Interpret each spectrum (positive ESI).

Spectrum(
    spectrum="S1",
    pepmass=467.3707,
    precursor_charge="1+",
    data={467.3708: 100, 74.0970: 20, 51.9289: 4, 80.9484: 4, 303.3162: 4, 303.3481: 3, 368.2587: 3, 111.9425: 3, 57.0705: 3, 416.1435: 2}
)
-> Ion formula C26H52NaO5+; adduct and structure open. This ion alone may not settle the call. Retention time: 11.4 min.

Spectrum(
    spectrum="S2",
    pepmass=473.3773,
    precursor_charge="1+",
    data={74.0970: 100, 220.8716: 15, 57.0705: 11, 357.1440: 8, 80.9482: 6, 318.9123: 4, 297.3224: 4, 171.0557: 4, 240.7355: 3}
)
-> Fragments with one fitting formula: 74.0970 C4H12N+, 57.0705 C4H9+. Candidate ion formulas, none certain: C26H53N2O3S+ (51% of fragment height). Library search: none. Retention time: 11.5 min.

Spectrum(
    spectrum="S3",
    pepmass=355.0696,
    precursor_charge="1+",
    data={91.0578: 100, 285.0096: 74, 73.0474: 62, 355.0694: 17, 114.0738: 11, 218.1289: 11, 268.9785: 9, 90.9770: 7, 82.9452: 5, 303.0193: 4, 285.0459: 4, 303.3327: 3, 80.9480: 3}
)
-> Reads as siloxane background ion. Estimated probability 0.95. Retention time: 11.5 min.

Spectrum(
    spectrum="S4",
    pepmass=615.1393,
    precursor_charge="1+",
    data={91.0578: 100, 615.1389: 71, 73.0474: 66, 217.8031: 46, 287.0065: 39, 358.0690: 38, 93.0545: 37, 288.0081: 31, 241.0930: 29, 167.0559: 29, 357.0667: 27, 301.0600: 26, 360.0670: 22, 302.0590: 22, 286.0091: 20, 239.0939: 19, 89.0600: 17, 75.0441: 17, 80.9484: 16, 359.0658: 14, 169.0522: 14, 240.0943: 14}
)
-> Fragments with one fitting formula: 93.0545 C3H9O3+, 89.0600 C4H9O2+, 75.0441 C3H7O2+. Formula: undetermined. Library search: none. Retention time: 11.5 min.

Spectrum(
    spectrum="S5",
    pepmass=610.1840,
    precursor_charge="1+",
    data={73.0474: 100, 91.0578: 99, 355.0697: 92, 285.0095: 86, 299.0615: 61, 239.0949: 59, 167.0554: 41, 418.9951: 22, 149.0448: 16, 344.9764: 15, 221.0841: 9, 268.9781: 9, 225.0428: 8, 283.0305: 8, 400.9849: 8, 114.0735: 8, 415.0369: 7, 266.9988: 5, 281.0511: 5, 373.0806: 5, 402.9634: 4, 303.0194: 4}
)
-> Reads as siloxane background ion. Estimated probability 0.95. Retention time: 11.5 min.

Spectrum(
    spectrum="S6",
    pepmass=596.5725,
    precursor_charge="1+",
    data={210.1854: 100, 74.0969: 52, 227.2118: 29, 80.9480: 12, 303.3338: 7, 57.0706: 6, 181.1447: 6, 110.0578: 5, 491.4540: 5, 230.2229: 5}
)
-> Fragments with one fitting formula: 74.0969 C4H12N+. Candidate ion formulas, none certain: C36H74N3O3+ (62% of fragment height). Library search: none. Retention time: 11.6 min.

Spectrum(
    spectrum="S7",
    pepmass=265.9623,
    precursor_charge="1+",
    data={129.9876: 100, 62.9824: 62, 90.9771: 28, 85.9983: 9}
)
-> Reads as inorganic or metal-containing ion. Estimated probability 0.80. Retention time: 11.6 min.

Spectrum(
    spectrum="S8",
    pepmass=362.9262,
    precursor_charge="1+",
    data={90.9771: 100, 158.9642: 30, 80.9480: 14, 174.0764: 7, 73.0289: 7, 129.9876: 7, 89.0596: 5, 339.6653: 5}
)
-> Likely salt cluster ion: C5H5O10Na6+. Estimated probability 0.94. Retention time: 11.7 min.

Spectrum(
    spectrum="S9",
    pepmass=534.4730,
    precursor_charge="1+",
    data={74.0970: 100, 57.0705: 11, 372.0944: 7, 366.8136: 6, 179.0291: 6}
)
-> Fragments with one fitting formula: 74.0970 C4H12N+. Candidate ion formulas, none certain: C30H64NO6+ (48% of fragment height). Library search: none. Retention time: 11.7 min.

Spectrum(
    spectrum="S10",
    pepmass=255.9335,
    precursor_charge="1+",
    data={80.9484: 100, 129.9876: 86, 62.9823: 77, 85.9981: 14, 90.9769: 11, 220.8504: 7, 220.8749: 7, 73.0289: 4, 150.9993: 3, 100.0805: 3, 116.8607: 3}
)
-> Reads as inorganic or metal-containing ion. Estimated probability 0.80. Retention time: 11.7 min.

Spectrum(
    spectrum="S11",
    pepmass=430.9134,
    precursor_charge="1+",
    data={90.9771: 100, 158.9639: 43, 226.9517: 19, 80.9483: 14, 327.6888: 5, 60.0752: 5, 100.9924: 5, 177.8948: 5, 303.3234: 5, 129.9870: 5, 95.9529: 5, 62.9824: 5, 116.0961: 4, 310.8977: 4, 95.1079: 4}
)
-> Likely salt cluster ion: C6H6O12Na7+. Estimated probability 0.84. Retention time: 11.7 min.

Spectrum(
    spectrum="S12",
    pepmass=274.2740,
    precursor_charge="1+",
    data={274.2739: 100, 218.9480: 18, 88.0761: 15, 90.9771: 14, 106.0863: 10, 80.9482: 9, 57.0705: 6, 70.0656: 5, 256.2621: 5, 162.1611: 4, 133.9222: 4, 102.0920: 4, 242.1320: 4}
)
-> Ion formula C16H36NO2+; adduct and structure open. Retention time: 11.7 min.

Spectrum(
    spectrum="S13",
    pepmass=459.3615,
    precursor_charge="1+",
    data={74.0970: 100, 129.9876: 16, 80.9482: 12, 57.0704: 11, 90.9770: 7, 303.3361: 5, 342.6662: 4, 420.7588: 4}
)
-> Fragments with one fitting formula: 74.0970 C4H12N+, 57.0704 C4H9+. Candidate ion formulas, none certain: C25H51N2O3S+ (52% of fragment height). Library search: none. Retention time: 11.8 min.

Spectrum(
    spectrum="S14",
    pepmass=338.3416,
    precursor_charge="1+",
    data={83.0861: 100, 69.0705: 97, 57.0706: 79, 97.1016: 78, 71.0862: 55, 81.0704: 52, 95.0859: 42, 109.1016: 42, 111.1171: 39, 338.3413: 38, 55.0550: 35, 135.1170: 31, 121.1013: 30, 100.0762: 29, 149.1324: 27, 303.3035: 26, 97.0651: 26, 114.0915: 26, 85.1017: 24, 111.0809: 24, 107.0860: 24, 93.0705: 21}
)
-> Ion C22H44NO+, likely [M+H]+ of C22H43NO; structure open. Likely class: Fatty Acyls. Estimated probability 0.94. Retention time: 11.8 min.
Peak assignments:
55.0550 C4H7+
57.0706 C4H9+
69.0705 C5H9+
71.0862 C5H11+
81.0704 C6H9+
83.0861 C6H11+
85.1017 C6H13+
93.0705 C7H9+
95.0859 C7H11+
97.0651 C6H9O+
97.1016 C7H13+
100.0762 C5H10NO+
107.0860 C8H11+
109.1016 C8H13+
111.0809 C7H11O+
111.1171 C8H15+
114.0915 C6H12NO+
121.1013 C9H13+
135.1170 C10H15+
149.1324 C11H17+
338.3413 precursor

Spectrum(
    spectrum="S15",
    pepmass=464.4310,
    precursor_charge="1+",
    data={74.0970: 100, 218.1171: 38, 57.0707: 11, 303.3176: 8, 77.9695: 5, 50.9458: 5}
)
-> Ion formula C26H58NO5+; adduct and structure open. This scan alone may not settle the call. Estimated probability 0.92. Retention time: 11.8 min.
Peak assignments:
57.0707 C4H9+

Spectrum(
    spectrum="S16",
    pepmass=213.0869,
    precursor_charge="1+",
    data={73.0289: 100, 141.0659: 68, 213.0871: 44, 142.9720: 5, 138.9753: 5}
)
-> Ion C9H13N2O4+, likely [M+H]+ of C9H12N2O4; structure open. Estimated probability 0.87. Retention time: 11.9 min.
Peak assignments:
73.0289 C3H5O2+
141.0659 C6H9N2O2+
213.0871 precursor

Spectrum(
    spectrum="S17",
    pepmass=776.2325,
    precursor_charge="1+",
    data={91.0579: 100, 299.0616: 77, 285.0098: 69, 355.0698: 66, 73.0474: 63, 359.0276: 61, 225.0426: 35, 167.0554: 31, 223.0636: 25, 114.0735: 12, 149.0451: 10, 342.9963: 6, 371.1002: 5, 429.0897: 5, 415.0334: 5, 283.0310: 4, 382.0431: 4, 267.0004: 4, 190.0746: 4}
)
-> Reads as siloxane background ion. Estimated probability 0.95. Retention time: 12.0 min.

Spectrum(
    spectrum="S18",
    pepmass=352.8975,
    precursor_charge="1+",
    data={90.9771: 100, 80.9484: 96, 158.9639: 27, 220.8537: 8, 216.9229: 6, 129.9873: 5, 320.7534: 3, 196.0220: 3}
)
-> Reads as inorganic or metal-containing ion. Estimated probability 0.80. Retention time: 12.0 min.

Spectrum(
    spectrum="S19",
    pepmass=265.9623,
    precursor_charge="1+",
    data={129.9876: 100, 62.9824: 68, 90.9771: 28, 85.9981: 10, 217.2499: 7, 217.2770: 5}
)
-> Reads as inorganic or metal-containing ion. Estimated probability 0.80. Retention time: 12.0 min.

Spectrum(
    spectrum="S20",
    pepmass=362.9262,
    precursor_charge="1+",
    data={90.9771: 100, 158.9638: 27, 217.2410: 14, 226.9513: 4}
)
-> Likely salt cluster ion: C5H5O10Na6+. Estimated probability 0.94. Retention time: 12.0 min.

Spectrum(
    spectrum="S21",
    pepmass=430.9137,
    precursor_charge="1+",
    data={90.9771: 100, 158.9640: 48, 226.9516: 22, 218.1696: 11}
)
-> Likely salt cluster ion: C6H6O12Na7+. Estimated probability 0.84. Retention time: 12.2 min.

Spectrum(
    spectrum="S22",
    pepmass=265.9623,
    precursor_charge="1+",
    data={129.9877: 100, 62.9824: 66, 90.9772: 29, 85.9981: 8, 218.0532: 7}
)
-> Reads as inorganic or metal-containing ion. Estimated probability 0.80. Retention time: 12.3 min.

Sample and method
Source given for the study: environmental samples
Acquired on: Q Exactive
Method: LC-MS/MS positive mode, Q Exactive
Material: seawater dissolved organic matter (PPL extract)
Setting: shipboard incubation experiment
Project: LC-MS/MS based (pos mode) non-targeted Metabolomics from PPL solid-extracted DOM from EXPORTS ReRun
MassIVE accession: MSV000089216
